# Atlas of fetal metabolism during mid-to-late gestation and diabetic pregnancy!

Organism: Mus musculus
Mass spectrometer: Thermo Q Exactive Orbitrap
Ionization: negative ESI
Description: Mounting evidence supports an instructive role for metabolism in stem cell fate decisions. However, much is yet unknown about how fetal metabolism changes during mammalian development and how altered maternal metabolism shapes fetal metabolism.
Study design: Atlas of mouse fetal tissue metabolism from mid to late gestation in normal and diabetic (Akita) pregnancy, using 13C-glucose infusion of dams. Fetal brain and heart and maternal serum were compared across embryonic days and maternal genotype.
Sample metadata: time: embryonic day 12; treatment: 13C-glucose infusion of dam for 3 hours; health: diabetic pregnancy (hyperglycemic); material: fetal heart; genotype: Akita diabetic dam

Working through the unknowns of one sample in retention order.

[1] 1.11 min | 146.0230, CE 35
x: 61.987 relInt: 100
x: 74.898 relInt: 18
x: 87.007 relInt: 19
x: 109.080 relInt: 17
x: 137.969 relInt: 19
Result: Reads as inorganic or metal-containing ion.

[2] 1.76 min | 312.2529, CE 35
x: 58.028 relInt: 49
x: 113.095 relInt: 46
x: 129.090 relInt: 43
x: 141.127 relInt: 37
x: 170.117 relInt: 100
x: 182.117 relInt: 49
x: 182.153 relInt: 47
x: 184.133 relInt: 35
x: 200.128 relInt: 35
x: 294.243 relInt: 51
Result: Likely formula C18H35NO3 ([M-H]-, ion C18H34NO3-).

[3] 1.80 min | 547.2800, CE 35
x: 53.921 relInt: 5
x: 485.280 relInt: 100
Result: Ranked ion formulas (unconfirmed): C32H39N2O6- 0.26.

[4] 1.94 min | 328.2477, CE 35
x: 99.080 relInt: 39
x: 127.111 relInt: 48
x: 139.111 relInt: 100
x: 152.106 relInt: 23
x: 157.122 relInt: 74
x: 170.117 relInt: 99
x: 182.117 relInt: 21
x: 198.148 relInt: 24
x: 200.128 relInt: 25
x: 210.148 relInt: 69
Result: Likely formula C18H35NO4 ([M-H]-, ion C18H34NO4-). Much of the strong signal is not assigned to this ion.

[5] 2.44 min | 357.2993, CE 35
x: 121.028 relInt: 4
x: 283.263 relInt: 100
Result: Ion formula C21H41O4-; adduct and structure open. A better scan would help confirm this.

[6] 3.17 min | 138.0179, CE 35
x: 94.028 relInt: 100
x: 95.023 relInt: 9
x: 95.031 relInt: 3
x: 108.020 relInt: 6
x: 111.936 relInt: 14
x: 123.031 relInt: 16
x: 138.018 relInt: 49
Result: Mass differences fit CO2 to 94.028. Fragments with one fitting formula: 108.020 C4H2N3O-.

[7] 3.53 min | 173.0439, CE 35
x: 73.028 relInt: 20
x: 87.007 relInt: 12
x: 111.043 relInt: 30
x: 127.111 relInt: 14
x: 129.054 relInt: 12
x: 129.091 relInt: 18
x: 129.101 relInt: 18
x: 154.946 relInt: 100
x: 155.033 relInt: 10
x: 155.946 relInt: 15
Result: Not annotated. The spectrum may be mixed.

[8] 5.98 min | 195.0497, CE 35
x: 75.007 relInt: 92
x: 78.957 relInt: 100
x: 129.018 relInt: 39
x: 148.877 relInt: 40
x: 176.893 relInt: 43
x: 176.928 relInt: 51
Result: Best ion formula, uncertain: C6H11O7-. A better scan would help confirm this. Much of the strong signal is not assigned to this ion.
